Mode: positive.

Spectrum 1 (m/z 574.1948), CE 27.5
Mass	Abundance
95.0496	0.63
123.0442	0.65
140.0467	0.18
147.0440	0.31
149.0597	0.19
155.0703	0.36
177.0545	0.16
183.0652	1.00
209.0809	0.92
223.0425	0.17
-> Low-mass fragments fit 155.0703 C8H11O3+, 123.0442 C7H7O2+, 95.0496 C6H7O+. Candidate ion formulas, none certain: C25H36NO12S+ (score 0.12, explains 94%).

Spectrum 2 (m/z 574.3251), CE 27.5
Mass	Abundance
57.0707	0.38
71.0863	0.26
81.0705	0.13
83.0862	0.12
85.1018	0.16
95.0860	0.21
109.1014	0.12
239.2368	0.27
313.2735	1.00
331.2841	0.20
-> Tentatively the lipid SQMG 16:0 (C25H48O11S, [M+NH4]+). Confidence 0.68.
Peak formulas, by exact mass: 57.0707: C4H9+ | 71.0863: C5H11+ | 81.0705: C6H9+ | 83.0862: C6H11+ | 85.1018: C6H13+ | 95.0860: C7H11+ | 109.1014: C8H13+ | 239.2368: C16H31O+ | 313.2735: C19H37O3+ | 331.2841: C19H39O4+

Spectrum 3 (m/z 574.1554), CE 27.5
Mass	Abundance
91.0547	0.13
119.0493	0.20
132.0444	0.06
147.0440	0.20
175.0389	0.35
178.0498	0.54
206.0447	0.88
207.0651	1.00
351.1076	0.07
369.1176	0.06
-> Best ion formula, uncertain: C27H28NO13+. Confidence 0.51.
Peak formulas, by exact mass: 91.0547: C7H7+ | 119.0493: C8H7O+ | 132.0444: C8H6NO+ | 147.0440: C9H7O2+ | 175.0389: C10H7O3+ | 178.0498: C9H8NO3+ | 206.0447: C10H8NO4+ | 207.0651: C11H11O4+ | 351.1076: C17H19O8+ | 369.1176: C17H21O9+

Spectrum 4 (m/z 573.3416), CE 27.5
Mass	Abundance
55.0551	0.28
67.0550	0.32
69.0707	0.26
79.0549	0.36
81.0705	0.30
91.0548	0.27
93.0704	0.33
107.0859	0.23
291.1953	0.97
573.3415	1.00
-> Candidate ion formulas, none certain: C33H49O8+ (score 0.70, explains 83%). If right, neutral C33H48O8, [M+H]+. If C33H49O8+: assigned ions: 291.1953 C18H27O3+, 107.0859 C8H11+, 93.0704 C7H9+, 91.0548 C7H7+, 81.0705 C6H9+, 79.0549 C6H7+, 69.0707 C5H9+, 67.0550 C5H7+, 55.0551 C4H7+.

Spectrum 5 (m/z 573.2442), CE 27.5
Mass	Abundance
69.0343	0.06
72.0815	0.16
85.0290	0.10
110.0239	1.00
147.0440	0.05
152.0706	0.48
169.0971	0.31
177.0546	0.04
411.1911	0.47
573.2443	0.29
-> Losses from the precursor: C6H10O5 to 411.1911. Candidate ion formulas, none certain: C29H37N2O10+ (score 0.58, explains 87%). If right, neutral C29H36N2O10, [M+H]+. If C29H37N2O10+: peaks explained: 411.1911 C23H27N2O5+, 177.0546 C10H9O3+, 169.0971 C8H13N2O2+, 152.0706 C8H10NO2+, 147.0440 C9H7O2+, 110.0239 C5H4NO2+, 85.0290 C4H5O2+, 72.0815 C4H10N+, 69.0343 C4H5O+.

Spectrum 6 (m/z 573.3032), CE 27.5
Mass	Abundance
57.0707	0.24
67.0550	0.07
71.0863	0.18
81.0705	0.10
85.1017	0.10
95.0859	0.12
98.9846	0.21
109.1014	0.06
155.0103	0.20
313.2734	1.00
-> Probably LPI 16:0, C25H49O12P, as [M+H]+. Confidence 0.79.
Peak formulas, by exact mass: 57.0707: C4H9+ | 67.0550: C5H7+ | 71.0863: C5H11+ | 81.0705: C6H9+ | 85.1017: C6H13+ | 95.0859: C7H11+ | 98.9846: H4O4P+ | 109.1014: C8H13+ | 155.0103: C3H8O5P+ | 313.2734: C19H37O3+

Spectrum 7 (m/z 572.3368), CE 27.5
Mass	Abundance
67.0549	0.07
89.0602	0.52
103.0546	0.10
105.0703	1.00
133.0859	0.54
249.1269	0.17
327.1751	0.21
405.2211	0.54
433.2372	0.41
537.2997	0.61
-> Losses from the precursor: H2O + NH3 to 537.2997. Low-mass fragments fit 133.0859 C6H13O3+, 105.0703 C8H9+, 103.0546 C8H7+, 89.0602 C4H9O2+.

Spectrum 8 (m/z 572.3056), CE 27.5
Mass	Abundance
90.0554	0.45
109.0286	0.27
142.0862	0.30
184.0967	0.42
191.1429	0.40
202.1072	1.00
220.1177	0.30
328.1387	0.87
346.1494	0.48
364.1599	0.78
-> Likely formula C28H45NO11 ([M+H]+, ion C28H46NO11+). Likely class: Fatty Acyls. Confidence 0.84.
Peak formulas, by exact mass: 90.0554: C3H8NO2+ | 109.0286: C6H5O2+ | 142.0862: C7H12NO2+ | 184.0967: C9H14NO3+ | 191.1429: C13H19O+ | 202.1072: C9H16NO4+ | 220.1177: C9H18NO5+ | 328.1387: C15H22NO7+ | 346.1494: C15H24NO8+ | 364.1599: C15H26NO9+

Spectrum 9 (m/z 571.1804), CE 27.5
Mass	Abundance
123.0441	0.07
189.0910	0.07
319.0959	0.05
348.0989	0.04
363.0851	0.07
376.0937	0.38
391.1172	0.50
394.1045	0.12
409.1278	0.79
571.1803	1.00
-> Likely formula C29H30O12 ([M+H]+, ion C29H31O12+). Confidence 0.83.
Peak formulas, by exact mass: 123.0441: C7H7O2+ | 189.0910: C12H13O2+ | 319.0959: C20H15O4+ | 376.0937: C22H16O6+• | 391.1172: C23H19O6+ | 394.1045: C22H18O7+• | 409.1278: C23H21O7+ | 571.1803: C29H31O12+ (precursor)

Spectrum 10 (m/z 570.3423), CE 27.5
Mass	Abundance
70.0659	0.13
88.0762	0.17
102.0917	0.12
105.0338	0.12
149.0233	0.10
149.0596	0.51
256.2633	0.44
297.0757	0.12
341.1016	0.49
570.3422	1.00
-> Candidate ion formulas, none certain: C33H48NO7+ (score 0.77, explains 77%). If C33H48NO7+: main product ions: 341.1016 C19H17O6+, 297.0757 C17H13O5+, 256.2633 C16H34NO+, 149.0596 C9H9O2+, 149.0233 C8H5O3+, 105.0338 C7H5O+, 102.0917 C5H12NO+, 88.0762 C4H10NO+, 70.0659 C4H8N+.

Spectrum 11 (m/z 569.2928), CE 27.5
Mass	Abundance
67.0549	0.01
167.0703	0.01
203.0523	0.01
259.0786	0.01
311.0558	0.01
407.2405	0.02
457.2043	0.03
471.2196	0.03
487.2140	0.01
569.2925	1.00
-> Likely formula C27H46O11 ([M+Na]+, ion C27H46NaO11+). Confidence 0.87.
Peak formulas, by exact mass: 67.0549: C5H7+ | 167.0703: C9H11O3+ | 203.0523: C6H12NaO6+ | 259.0786: C9H16NaO7+ | 407.2405: C21H36NaO6+ | 457.2043: C20H34NaO10+ | 471.2196: C21H36NaO10+ | 487.2140: C21H36NaO11+ | 569.2925: C27H46NaO11+ (precursor)

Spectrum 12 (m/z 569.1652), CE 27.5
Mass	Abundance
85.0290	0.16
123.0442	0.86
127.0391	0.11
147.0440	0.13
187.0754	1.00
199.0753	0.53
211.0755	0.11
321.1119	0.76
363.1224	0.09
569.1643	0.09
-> Best ion formula, uncertain: C29H29O12+. Confidence 0.59.
Peak formulas, by exact mass: 85.0290: C4H5O2+ | 123.0442: C7H7O2+ | 127.0391: C6H7O3+ | 147.0440: C9H7O2+ | 187.0754: C12H11O2+ | 199.0753: C13H11O2+ | 211.0755: C14H11O2+ | 321.1119: C20H17O4+ | 363.1224: C22H19O5+ | 569.1643: C29H29O12+ (precursor)

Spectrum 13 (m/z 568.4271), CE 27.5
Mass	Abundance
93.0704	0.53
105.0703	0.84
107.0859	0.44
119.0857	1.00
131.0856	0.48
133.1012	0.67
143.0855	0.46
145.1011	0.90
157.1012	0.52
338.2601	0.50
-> Low-mass fragments fit 157.1012 C12H13+, 145.1011 C11H13+, 143.0855 C11H11+, 133.1012 C10H13+, 131.0856 C10H11+, 119.0857 C9H11+, 107.0859 C8H11+, 105.0703 C8H9+, 93.0704 C7H9+. Candidate ion formulas, none certain: C36H59NO2P+ (score 0.15, explains 100%).

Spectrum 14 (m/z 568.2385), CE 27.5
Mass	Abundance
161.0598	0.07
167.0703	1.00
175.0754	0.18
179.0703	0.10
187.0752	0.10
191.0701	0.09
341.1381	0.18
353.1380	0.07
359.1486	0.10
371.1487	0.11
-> Tentatively Scorzonoside, COc1cc(C2Oc3c(OC)cc(C=CCO)cc3C2CO)cc(OC)c1OC1OC(CO)C(O)C(O)C1O or a related isomer (C27H34O12, [M+NH4]+). Likely class: 2-arylbenzofuran flavonoids. Confidence 0.52.
Peak formulas, by exact mass: 161.0598: C10H9O2+ | 167.0703: C9H11O3+ | 175.0754: C11H11O2+ | 179.0703: C10H11O3+ | 187.0752: C12H11O2+ | 191.0701: C11H11O3+ | 341.1381: C20H21O5+ | 359.1486: C20H23O6+ | 371.1487: C21H23O6+
Possible structures for C27H34O12 [M+NH4]+ (probability): Scorzonoside, COc1cc(C2Oc3c(OC)cc(C=CCO)cc3C2CO)cc(OC)c1OC1OC(CO)C(O)C(O)C1O (13%) | COc1cc(C2Oc3c(OC)cc(C=CCO)cc3C2COC2OC(CO)C(O)C(O)C2O)cc(OC)c1O (4%) | something else (83%)

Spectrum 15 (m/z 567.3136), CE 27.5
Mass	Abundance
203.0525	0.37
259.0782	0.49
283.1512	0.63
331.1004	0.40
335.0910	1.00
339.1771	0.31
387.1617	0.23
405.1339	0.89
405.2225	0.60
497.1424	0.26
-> No annotation.

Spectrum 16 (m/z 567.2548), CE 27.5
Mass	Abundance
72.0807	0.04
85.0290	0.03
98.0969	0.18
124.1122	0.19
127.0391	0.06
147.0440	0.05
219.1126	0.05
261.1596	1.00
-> Low-mass fragments fit 127.0391 C6H7O3+, 124.1122 C8H14N+, 98.0969 C6H12N+. Candidate ion formulas, none certain: C27H39N2O11+ (score 0.39, explains 97%).

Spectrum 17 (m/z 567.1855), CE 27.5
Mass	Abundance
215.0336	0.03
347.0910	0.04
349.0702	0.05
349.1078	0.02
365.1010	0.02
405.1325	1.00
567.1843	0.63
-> Losses from the precursor: C6H10O5 to 405.1325. Candidate ion formulas, none certain: C30H31O11+ (score 0.84, explains 92%). If right, neutral C30H30O11, [M+H]+. If C30H31O11+: fragments: 405.1325 C24H21O6+, 349.0702 C20H13O6+, 347.0910 C21H15O5+.

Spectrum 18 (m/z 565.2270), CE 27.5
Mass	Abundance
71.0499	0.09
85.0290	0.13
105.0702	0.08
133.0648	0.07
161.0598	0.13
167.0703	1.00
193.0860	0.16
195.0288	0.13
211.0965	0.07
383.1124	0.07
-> Best ion formula, uncertain: C28H37O12+. Confidence 0.78.
Peak formulas, by exact mass: 71.0499: C4H7O+ | 85.0290: C4H5O2+ | 105.0702: C8H9+ | 133.0648: C9H9O+ | 161.0598: C10H9O2+ | 167.0703: C9H11O3+ | 193.0860: C11H13O3+ | 195.0288: C9H7O5+ | 211.0965: C11H15O4+

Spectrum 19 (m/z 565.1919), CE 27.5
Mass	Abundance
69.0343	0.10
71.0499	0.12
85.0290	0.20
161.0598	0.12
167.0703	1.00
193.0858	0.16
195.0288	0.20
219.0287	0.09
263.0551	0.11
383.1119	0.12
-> Best ion formula, uncertain: C27H33O13+. Confidence 0.90.
Peak formulas, by exact mass: 69.0343: C4H5O+ | 71.0499: C4H7O+ | 85.0290: C4H5O2+ | 161.0598: C10H9O2+ | 167.0703: C9H11O3+ | 193.0858: C11H13O3+ | 195.0288: C9H7O5+ | 219.0287: C11H7O5+ | 263.0551: C13H11O6+ | 383.1119: C21H19O7+

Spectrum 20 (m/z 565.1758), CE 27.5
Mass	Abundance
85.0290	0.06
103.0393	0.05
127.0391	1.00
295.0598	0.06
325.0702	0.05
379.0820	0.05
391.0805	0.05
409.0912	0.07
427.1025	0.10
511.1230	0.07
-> Likely formula C23H32O16 ([M+H]+, ion C23H33O16+). Confidence 0.90.
Peak formulas, by exact mass: 85.0290: C4H5O2+ | 103.0393: C4H7O3+ | 127.0391: C6H7O3+ | 295.0598: C17H11O5+
Possible structures for C23H32O16 [M+H]+ (probability): Cc1occc(=O)c1OC1OC(COC(=O)CC(C)(O)CC(=O)O)C(O)C(O)C1OC1OCC(O)(CO)C1O (30%) | something else (70%)

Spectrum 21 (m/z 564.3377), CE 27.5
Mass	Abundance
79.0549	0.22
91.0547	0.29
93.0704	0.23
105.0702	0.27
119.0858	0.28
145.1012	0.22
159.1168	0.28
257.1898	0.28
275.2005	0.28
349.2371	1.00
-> Likely formula C27H46O11 ([M+NH4]+, ion C27H50NO11+). Confidence 0.97.
Peak formulas, by exact mass: 79.0549: C6H7+ | 91.0547: C7H7+ | 93.0704: C7H9+ | 105.0702: C8H9+ | 119.0858: C9H11+ | 145.1012: C11H13+ | 159.1168: C12H15+ | 257.1898: C18H25O+ | 275.2005: C18H27O2+

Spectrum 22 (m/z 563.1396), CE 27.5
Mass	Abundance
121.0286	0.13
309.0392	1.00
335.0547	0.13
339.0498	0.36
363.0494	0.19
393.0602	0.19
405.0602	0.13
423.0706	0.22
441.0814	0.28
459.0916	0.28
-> Best ion formula, uncertain: C26H27O14+. Confidence 0.51.
Peak formulas, by exact mass: 121.0286: C7H5O2+ | 309.0392: C17H9O6+ | 335.0547: C19H11O6+ | 339.0498: C18H11O7+ | 441.0814: C22H17O10+ | 459.0916: C22H19O11+

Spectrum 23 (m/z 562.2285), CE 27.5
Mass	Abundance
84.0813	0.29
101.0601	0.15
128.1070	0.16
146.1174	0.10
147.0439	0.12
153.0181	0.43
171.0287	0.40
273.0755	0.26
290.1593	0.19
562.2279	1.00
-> Best ion formula, uncertain: C28H36NO11+. Confidence 0.57.
Peak formulas, by exact mass: 84.0813: C5H10N+ | 101.0601: C5H9O2+ | 128.1070: C7H14NO+ | 146.1174: C7H16NO2+ | 147.0439: C9H7O2+ | 153.0181: C7H5O4+ | 171.0287: C7H7O5+ | 273.0755: C15H13O5+ | 290.1593: C13H24NO6+ | 562.2279: C28H36NO11+ (precursor)

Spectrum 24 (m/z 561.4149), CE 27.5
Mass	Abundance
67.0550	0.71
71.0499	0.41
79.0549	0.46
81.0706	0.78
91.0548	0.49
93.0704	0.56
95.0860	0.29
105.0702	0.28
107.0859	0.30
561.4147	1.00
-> Best ion formula, uncertain: C34H57O6+. Confidence 0.59.
Peak formulas, by exact mass: 67.0550: C5H7+ | 71.0499: C4H7O+ | 79.0549: C6H7+ | 81.0706: C6H9+ | 91.0548: C7H7+ | 93.0704: C7H9+ | 95.0860: C7H11+ | 105.0702: C8H9+ | 107.0859: C8H11+ | 561.4147: C34H57O6+ (precursor)

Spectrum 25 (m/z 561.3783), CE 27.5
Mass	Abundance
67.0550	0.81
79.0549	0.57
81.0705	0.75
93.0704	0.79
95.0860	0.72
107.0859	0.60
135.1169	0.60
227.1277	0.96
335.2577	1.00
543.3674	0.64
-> Likely formula C33H52O7 ([M+H]+, ion C33H53O7+). Confidence 0.76.
Peak formulas, by exact mass: 67.0550: C5H7+ | 79.0549: C6H7+ | 81.0705: C6H9+ | 93.0704: C7H9+ | 95.0860: C7H11+ | 107.0859: C8H11+ | 135.1169: C10H15+ | 227.1277: C12H19O4+ | 335.2577: C21H35O3+ | 543.3674: C33H51O6+

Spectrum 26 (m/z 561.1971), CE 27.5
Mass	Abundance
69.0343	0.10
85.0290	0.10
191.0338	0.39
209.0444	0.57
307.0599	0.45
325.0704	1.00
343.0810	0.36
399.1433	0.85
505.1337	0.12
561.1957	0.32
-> Likely formula C28H32O12 ([M+H]+, ion C28H33O12+). Likely class: Isoflavonoids. Confidence 0.74.
Peak formulas, by exact mass: 69.0343: C4H5O+ | 85.0290: C4H5O2+ | 191.0338: C10H7O4+ | 209.0444: C10H9O5+ | 307.0599: C18H11O5+ | 325.0704: C18H13O6+ | 343.0810: C18H15O7+ | 399.1433: C22H23O7+ | 505.1337: C24H25O12+ | 561.1957: C28H33O12+ (precursor)

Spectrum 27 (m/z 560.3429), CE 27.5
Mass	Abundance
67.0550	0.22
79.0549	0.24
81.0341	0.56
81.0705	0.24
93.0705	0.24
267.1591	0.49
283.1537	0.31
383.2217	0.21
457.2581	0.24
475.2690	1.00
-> Likely formula C28H46O10 ([M+NH4]+, ion C28H50NO10+). Confidence 0.87.
Peak formulas, by exact mass: 67.0550: C5H7+ | 79.0549: C6H7+ | 81.0341: C5H5O+ | 81.0705: C6H9+ | 93.0705: C7H9+ | 267.1591: C15H23O4+ | 283.1537: C15H23O5+ | 457.2581: C27H37O6+ | 475.2690: C27H39O7+

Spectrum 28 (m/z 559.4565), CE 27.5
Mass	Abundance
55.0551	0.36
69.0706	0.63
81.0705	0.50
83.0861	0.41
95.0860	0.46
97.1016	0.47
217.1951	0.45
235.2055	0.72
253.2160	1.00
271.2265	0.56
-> Low-mass fragments fit 97.1016 C7H13+, 95.0860 C7H11+, 83.0861 C6H11+, 81.0705 C6H9+.

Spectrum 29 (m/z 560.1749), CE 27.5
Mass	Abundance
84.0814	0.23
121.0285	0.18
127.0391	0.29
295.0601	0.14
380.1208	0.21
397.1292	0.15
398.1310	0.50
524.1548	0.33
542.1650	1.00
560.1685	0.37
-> Losses from the precursor: H2O to 542.1650, 2 H2O to 524.1548. Low-mass fragments fit 127.0391 C6H7O3+, 84.0814 C5H10N+.

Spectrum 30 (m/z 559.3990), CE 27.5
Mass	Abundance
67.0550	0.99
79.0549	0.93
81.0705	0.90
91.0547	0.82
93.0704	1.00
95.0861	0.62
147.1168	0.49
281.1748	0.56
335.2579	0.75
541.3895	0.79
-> Best ion formula, uncertain: C34H55O6+. Confidence 0.81.
Peak formulas, by exact mass: 67.0550: C5H7+ | 79.0549: C6H7+ | 81.0705: C6H9+ | 91.0547: C7H7+ | 93.0704: C7H9+ | 95.0861: C7H11+ | 147.1168: C11H15+ | 281.1748: C16H25O4+ | 335.2579: C21H35O3+ | 541.3895: C34H53O5+

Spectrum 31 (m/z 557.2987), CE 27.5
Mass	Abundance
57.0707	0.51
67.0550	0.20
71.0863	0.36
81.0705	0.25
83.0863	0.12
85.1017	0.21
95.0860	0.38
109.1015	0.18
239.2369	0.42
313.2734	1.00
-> Probably SQMG 16:0, C25H48O11S, as [M+H]+. Confidence 0.73.
Peak formulas, by exact mass: 57.0707: C4H9+ | 67.0550: C5H7+ | 71.0863: C5H11+ | 81.0705: C6H9+ | 83.0863: C6H11+ | 85.1017: C6H13+ | 95.0860: C7H11+ | 109.1015: C8H13+ | 239.2369: C16H31O+ | 313.2734: C19H37O3+

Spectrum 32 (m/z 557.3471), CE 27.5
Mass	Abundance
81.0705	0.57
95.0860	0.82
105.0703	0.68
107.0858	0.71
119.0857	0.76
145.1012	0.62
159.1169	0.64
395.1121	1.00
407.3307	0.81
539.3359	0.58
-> The ion is C33H49O7+. Likely class: Prenol lipids. Confidence 1.00.
Peak formulas, by exact mass: 81.0705: C6H9+ | 95.0860: C7H11+ | 105.0703: C8H9+ | 107.0858: C8H11+ | 119.0857: C9H11+ | 145.1012: C11H13+ | 159.1169: C12H15+ | 407.3307: C29H43O+ | 539.3359: C33H47O6+

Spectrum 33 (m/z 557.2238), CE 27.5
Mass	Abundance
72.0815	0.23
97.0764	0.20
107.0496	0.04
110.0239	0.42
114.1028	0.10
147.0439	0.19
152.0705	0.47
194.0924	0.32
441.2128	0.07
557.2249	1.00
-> Low-mass fragments fit 152.0705 C8H10NO2+, 114.1028 C5H12N3+, 110.0239 C5H4NO2+, 107.0496 C7H7O+, 97.0764 C5H9N2+.

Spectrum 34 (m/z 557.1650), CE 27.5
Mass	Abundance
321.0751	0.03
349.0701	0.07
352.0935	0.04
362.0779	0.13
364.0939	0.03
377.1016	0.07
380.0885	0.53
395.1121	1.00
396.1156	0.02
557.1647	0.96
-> Best ion formula, uncertain: C28H29O12+. Confidence 0.61.
Peak formulas, by exact mass: 349.0701: C20H13O6+ | 362.0779: C21H14O6+• | 377.1016: C22H17O6+ | 380.0885: C21H16O7+• | 395.1121: C22H19O7+ | 557.1647: C28H29O12+ (precursor)

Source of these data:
Organism listed for the study: Ormosia hosiei
MS platform: Q Exactive
Title: Reference metabolome of Ormosia hosiei, several tissues, redundant spectra removed
